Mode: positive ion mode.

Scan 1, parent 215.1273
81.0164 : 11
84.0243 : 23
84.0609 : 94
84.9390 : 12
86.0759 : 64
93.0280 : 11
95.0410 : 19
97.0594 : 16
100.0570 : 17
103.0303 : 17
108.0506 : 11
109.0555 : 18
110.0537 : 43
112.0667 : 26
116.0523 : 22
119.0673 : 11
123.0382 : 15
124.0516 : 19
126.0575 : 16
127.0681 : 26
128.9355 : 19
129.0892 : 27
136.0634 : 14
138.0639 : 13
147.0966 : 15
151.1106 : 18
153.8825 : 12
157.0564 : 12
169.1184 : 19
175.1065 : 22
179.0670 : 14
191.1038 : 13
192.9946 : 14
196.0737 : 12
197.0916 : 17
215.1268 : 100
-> Mass differences fit CH2O2 + H2O to 151.1106. RT = 55 s

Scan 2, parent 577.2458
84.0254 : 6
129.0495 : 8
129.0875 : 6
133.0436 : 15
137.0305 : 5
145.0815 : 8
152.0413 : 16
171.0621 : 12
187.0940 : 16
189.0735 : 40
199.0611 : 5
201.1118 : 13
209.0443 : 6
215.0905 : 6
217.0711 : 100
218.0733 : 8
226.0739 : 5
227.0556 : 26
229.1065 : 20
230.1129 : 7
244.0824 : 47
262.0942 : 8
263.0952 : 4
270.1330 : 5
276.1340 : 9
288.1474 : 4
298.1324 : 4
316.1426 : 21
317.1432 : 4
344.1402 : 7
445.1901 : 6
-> C22H37N6O12+; most likely C22H36N6O12 as [M+H]+. No structure assigned. A better scan would help confirm this. RT = 57 s.
Annotated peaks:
- m/z 201.1118 C10H17O4+
- m/z 209.0443 C10H9O5+
- m/z 215.0905 C10H15O5+
- m/z 229.1065 C11H17O5+
- m/z 230.1129 C9H16N3O4+
- m/z 262.0942 C11H12N5O3+
- m/z 270.1330 C13H20NO5+
- m/z 276.1340 C14H18N3O3+
- m/z 298.1324 C20H16N3+
- m/z 344.1402 C9H22N5O9+

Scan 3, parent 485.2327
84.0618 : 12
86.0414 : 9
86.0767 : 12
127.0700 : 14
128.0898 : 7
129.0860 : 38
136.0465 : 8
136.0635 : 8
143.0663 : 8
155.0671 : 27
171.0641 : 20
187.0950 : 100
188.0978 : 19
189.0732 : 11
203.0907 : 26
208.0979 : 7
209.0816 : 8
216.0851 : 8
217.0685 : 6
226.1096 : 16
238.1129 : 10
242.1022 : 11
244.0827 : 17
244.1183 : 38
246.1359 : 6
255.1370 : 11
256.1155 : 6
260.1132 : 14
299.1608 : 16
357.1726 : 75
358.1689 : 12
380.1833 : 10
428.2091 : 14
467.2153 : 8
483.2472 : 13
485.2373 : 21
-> Tentative composition C20H33N6O8+. A better scan would help confirm this. RT = 61 s.
Annotated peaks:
- m/z 171.0641 C6H9N3O3+•
- m/z 203.0907 C9H15O5+
- m/z 208.0979 C11H14NO3+
- m/z 226.1096 C12H12N5+
- m/z 246.1359 C12H16N5O+
- m/z 299.1608 C14H23N2O5+
- m/z 357.1726 C10H25N6O8+
- m/z 380.1833 C18H26N3O6+
- m/z 485.2373 C20H33N6O8+ precursor

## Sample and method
MS platform: maXis
Preparation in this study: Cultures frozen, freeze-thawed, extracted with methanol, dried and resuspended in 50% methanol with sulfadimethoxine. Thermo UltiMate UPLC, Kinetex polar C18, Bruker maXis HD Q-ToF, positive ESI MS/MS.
Run type: medium control
Method: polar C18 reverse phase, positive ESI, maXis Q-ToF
Strain: Prevotella amnii CRIS 21A_A
Medium: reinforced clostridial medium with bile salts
Time: 72 h anaerobic incubation
Extract: methanol
Project: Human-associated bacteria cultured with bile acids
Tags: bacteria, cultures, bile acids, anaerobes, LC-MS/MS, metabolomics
